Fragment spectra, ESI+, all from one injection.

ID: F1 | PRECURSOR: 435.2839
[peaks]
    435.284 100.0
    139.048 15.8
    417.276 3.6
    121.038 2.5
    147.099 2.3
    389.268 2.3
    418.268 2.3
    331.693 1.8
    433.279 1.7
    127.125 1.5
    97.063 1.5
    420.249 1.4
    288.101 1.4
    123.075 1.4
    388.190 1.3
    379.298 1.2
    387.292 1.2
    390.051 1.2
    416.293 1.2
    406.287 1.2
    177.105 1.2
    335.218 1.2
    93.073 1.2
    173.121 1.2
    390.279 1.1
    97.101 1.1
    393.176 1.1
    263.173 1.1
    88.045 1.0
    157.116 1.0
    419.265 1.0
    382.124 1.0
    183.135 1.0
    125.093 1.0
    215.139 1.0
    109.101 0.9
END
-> Losses from the precursor: H2O to 417.276. Fragments with one fitting formula: 97.101 C7H13+. Formula candidates: C24H39N2O5+ (score 0.48, explains 57%). RT 286 s.

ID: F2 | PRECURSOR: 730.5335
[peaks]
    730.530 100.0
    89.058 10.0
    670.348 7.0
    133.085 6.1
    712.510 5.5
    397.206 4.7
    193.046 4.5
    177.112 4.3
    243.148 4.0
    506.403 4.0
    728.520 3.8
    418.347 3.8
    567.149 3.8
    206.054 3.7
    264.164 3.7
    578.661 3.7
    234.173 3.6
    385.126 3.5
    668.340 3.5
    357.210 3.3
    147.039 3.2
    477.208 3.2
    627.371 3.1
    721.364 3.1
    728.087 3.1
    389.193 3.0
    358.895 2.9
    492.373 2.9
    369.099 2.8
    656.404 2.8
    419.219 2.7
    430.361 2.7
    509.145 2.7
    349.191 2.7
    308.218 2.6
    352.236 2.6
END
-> Fragments with one fitting formula: 89.058 C4H9O2+. Possible markers: 89.058 (polyethylene glycol unit). RT 298 s.

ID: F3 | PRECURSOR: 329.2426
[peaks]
    130.048 100.0 "C5H8NO3+"
    329.244 95.0 "C17H33N2O4+ precursor"
    129.062 88.6
    147.077 36.6 "C5H11N2O3+"
    174.995 25.0
    183.175 16.0 "C12H23O+"
    200.199 15.8 "C12H26NO+"
    311.224 15.0
    312.217 14.3 "C17H30NO4+ (loss of NH3)"
    102.052 11.2
    250.995 9.4
    133.075 8.2 "C8H9N2+"
    313.176 8.1
    246.988 6.8
    137.135 6.2
    165.165 6.2 "C12H21+"
    192.997 6.2
    123.083 5.9
    312.150 5.6
    131.051 5.5
    327.687 5.4
    241.185 5.3
    167.078 5.2
    131.067 5.1
    197.893 4.9
    103.926 4.7
    101.069 4.5
    206.137 4.3 "C9H20NO4+"
    286.277 4.2
    153.167 4.1
    253.005 4.0
    286.141 4.0
    243.042 3.9
    283.224 3.9
    125.095 3.8
    289.142 3.8
END
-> [M+H]+ of C17H32N2O4; a weak lead is 5-amino-2-(dodecanoylamino)-5-oxopentanoic acid, CCCCCCCCCCCC(=O)NC(CCC(N)=O)C(=O)O or something close to it. Likely class: Carboxylic acids and derivatives. Estimated probability 0.58. RT 298 s.
Chance of each structure for C17H32N2O4 [M+H]+: 5-amino-2-(dodecanoylamino)-5-oxopentanoic acid, CCCCCCCCCCCC(=O)NC(CCC(N)=O)C(=O)O 0.42 | 5-amino-4-(dodecanoylamino)-5-oxopentanoic acid, CCCCCCCCCCCC(=O)NC(CCC(=O)O)C(N)=O 0.08 | other 0.50

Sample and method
Organism: Homo sapiens
Acquired on: maXis
Study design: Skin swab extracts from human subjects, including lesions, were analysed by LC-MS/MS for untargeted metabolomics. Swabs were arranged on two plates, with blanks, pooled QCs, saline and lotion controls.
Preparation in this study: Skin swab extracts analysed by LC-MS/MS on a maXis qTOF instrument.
This injection: material: skin swab extract
Project: skin swabs
Tags: skin swabs, lesions
